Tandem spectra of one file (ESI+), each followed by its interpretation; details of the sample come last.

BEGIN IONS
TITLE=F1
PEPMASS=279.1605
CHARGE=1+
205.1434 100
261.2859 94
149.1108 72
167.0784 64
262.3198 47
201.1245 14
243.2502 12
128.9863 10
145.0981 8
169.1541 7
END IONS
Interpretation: The ion is C16H23O4+. This scan alone may not settle the call. Much of the strong signal is not assigned to this ion. Elutes at 12.0 min.

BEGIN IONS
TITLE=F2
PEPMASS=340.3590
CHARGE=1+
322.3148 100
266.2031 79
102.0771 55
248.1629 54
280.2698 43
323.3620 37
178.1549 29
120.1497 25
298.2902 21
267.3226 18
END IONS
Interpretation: Ion formula probably C22H46NO+. This scan alone may not settle the call. Much of the strong signal is not assigned to this ion. Elutes at 12.1 min.

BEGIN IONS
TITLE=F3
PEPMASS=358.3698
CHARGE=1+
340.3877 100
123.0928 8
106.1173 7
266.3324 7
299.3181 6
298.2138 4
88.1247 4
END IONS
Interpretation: The ion is C22H48NO2+. This scan alone may not settle the call. Elutes at 12.1 min.

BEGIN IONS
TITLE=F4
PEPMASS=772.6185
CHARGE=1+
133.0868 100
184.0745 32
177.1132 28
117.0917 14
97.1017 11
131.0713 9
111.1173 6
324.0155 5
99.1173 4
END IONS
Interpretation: Fragments with one fitting formula: 133.0868 C6H13O3+, 131.0713 C6H11O3+, 117.0917 C6H13O2+, 111.1173 C8H15+, 97.1017 C7H13+. Elutes at 12.1 min.

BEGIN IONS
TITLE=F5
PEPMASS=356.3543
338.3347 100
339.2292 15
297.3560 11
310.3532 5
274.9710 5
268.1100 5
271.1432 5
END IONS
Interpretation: Ion formula probably C22H46NO2+. Much of the strong signal is not assigned to this ion. Elutes at 12.1 min.

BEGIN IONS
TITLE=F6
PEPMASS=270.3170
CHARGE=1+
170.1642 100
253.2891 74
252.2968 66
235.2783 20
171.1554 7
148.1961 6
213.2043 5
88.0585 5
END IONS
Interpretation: The ion is C18H40N+. Much of the strong signal is not assigned to this ion. Elutes at 12.1 min.

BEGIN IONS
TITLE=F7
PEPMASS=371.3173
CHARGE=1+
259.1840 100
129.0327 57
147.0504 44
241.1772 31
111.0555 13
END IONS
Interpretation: The ion is C22H43O4+. This scan alone may not settle the call. Much of the strong signal is not assigned to this ion. Elutes at 12.2 min.

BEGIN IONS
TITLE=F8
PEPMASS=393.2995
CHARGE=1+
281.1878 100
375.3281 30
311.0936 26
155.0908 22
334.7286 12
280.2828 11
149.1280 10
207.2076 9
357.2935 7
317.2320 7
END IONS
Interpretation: The ion is C22H42NaO4+. Another ion of the same compound would help confirm this. Much of the strong signal is not assigned to this ion. Elutes at 12.2 min.

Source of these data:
Organism or sample type: Homo sapiens
Mass spectrometer: LTQ Orbitrap Velos
Material: cells
Strain: HEK293T
Time: 48 h
Dataset: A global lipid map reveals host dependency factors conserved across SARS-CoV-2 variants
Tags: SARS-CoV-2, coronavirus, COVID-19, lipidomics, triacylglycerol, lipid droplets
